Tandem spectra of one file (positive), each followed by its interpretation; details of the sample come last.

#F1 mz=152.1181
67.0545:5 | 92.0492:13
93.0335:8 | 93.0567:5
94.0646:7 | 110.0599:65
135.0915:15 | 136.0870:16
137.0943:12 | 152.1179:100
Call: Likely formula C8H13N3 ([M+H]+, ion C8H14N3+). It comes off at 1.6 min.

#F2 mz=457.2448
70.0650:8 C4H8N+ | 107.0488:5 C7H7O+
136.0757:12 C8H10NO+ | 155.0812:5 C7H11N2O2+
169.1329:2 | 197.1281:29 C10H17N2O2+
198.1308:3 | 233.1283:3
261.1230:100 C14H17N2O3+ | 262.1261:14
Call: Tentatively Mabetailiamide, CC(C)C1NC(=O)C2CCCN2C(=O)C(Cc2ccc(O)cc2)NC(=O)C2CCCN2C1=O or a related isomer (C24H32N4O5, [M+H]+). (p = 0.60). It comes off at 1.7 min.
Chance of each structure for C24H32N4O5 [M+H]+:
Mabetailiamide, CC(C)C1NC(=O)C2CCCN2C(=O)C(Cc2ccc(O)cc2)NC(=O)C2CCCN2C1=O, p=0.60
other, p=0.40

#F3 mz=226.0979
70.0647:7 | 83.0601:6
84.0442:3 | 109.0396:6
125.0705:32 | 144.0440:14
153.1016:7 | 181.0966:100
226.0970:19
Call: Tentative composition C13H12N3O+. A better scan would help confirm this. Much of the strong signal is not assigned to this ion. It comes off at 2.8 min.

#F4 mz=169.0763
115.0543:20 C9H7+ (C2H2N2 lost) | 137.1066:5
142.0650:6 C10H8N+ (HCN lost) | 149.1076:4
167.1181:13 | 169.0759:100 C11H9N2+ precursor
Call: [M+H]+ of C11H8N2; best candidate, uncertain: Norharman, c1ccc2c(c1)[nH]c1cnccc12. Likely class: Indoles and derivatives. (p = 0.54). It comes off at 3.1 min.
Chance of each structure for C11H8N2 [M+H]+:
Norharman, c1ccc2c(c1)[nH]c1cnccc12, p=0.54
5-Carboline, c1ccc2c(c1)[nH]c1ccncc12, p=0.04
other, p=0.42

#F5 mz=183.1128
69.0451:13 C3H5N2+ | 86.0965:10 C5H12N+ (C4H3NO2 lost)
95.0605:11 C5H7N2+ (C4H8O2 lost) | 96.0686:12
111.0919:54 C6H11N2+ (C3H4O2 lost) | 112.0631:11
115.0543:22 | 127.1230:28 C7H15N2+ (C2O2 lost)
155.1179:74 C8H15N2O+ (CO lost) | 181.1334:100
Call: Likely formula C9H14N2O2 ([M+H]+, ion C9H15N2O2+). (p = 0.83). It comes off at 3.1 min.

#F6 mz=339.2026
127.0872:4 | 131.0821:6 C5H11N2O2+
139.0865:3 | 140.0941:5
156.1384:2 | 157.0969:9 C7H13N2O2+
199.1442:100 C10H19N2O2+ | 200.1475:12
337.1867:5 | 339.2032:33 C16H27N4O4+ precursor
Call: Tentative composition C16H27N4O4+. This ion alone may not settle the call. (p = 0.57). It comes off at 3.4 min.

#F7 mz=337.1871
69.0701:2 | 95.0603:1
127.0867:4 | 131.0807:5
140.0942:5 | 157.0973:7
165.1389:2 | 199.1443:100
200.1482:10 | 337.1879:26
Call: Fragments with one fitting formula: 157.0973 C7H13N2O2+. Formula candidates: C16H25N4O4+ (score 0.43, explains 88%). It comes off at 3.8 min.

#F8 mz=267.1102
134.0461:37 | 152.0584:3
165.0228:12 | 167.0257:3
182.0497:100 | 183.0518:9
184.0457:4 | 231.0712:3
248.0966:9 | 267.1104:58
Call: Tentative composition C14H16N2NaO2+. A better scan would help confirm this. It comes off at 4.3 min.

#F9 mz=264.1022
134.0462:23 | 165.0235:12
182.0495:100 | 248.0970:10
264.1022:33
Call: Tentative composition C17H14NO2+. A better scan would help confirm this. Much of the strong signal is not assigned to this ion. It comes off at 4.3 min.

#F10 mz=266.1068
134.0460:29 C5H4N5+ | 165.0230:11 C6H5N4S+ from *c1nc(SC)nc2nc[nH]c12
167.0257:3 | 182.0494:100 C6H8N5S+ from *Nc1nc(SC)nc2nc[nH]c12
183.0520:8 | 184.0454:4
205.0546:3 | 231.0695:2
248.0968:7 C11H14N5S+ (H2O lost) | 266.1069:63 C11H16N5OS+ precursor
Call: Likely CSc1nc(NCC=C(C)CO)c2[nH]cnc2n1 (C11H15N5OS, [M+H]+). Likely class: Imidazopyrimidines. (p = 0.73). It comes off at 4.4 min.
Chance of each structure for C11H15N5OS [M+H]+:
CSc1nc(NCC=C(C)CO)c2[nH]cnc2n1, p=0.73
other, p=0.27

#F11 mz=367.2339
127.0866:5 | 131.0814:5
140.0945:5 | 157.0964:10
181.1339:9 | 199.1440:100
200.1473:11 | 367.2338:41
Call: Formula candidates: C18H31N4O4+ (score 0.63, explains 87%). If right, neutral C18H30N4O4, [M+H]+. Under C18H31N4O4+: peaks explained: 199.1440 C10H19N2O2+, 181.1339 C10H17N2O+, 157.0964 C7H13N2O2+, 131.0814 C5H11N2O2+, 127.0866 C6H11N2O+. It comes off at 4.4 min.

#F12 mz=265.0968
167.0605:9 C11H7N2+ from *c1nccc2c1[nH]c1ccccc12 | 185.0707:5 C11H9N2O+ (C5H4O lost)
206.0836:53 C14H10N2+• | 207.0899:17
219.0919:13 C15H11N2+ (CH2O2 lost) | 235.0862:4 C15H11N2O+ (CH2O lost)
247.0863:16 C16H11N2O+ (H2O lost) | 248.0907:5
265.0971:100 C16H13N2O2+ precursor
Call: Likely Perlolyrine, OCc1ccc(-c2nccc3c2[nH]c2ccccc23)o1 (C16H12N2O2, [M+H]+). (p = 0.74). It comes off at 4.8 min.
Chance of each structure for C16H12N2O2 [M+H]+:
Perlolyrine, OCc1ccc(-c2nccc3c2[nH]c2ccccc23)o1, p=0.74
other, p=0.26

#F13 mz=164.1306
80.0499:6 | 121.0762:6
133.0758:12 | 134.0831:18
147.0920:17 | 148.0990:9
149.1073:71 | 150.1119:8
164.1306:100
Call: Fragments with one fitting formula: 149.1073 C9H13N2+, 121.0762 C7H9N2+. It comes off at 5.1 min.

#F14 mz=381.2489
127.0863:4 C6H11N2O+ | 131.0812:6 C5H11N2O2+
140.0941:5 | 156.1384:3
157.0973:10 C7H13N2O2+ | 181.1340:6 C10H17N2O+
197.1649:4 C11H21N2O+ | 199.1441:100 C10H19N2O2+
200.1471:10 | 381.2501:34 C19H33N4O4+ precursor
Call: Tentative composition C19H33N4O4+. (p = 0.66). It comes off at 5.6 min.

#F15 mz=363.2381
164.1301:13 C10H16N2+• | 179.1540:100 C11H19N2+
180.1579:12 | 189.0888:6
204.1493:19 C12H18N3+ | 205.1346:6
232.1440:5 C13H18N3O+ | 345.2284:39 C19H29N4O2+ (H2O lost)
346.2328:8 | 363.2392:33 C19H31N4O3+ precursor
Call: Tentative composition C19H31N4O3+. (p = 0.66). It comes off at 6.7 min.

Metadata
Species: Burkholderia
Instrument: impact
Preparation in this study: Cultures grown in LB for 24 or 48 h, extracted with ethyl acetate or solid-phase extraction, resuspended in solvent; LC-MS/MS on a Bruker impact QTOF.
Run details: strain: Burkholderia cenocepacia K56-2; extract: ethyl acetate; medium: LB; time: 48 h
Data set: Burkholderia trimethoprim LB
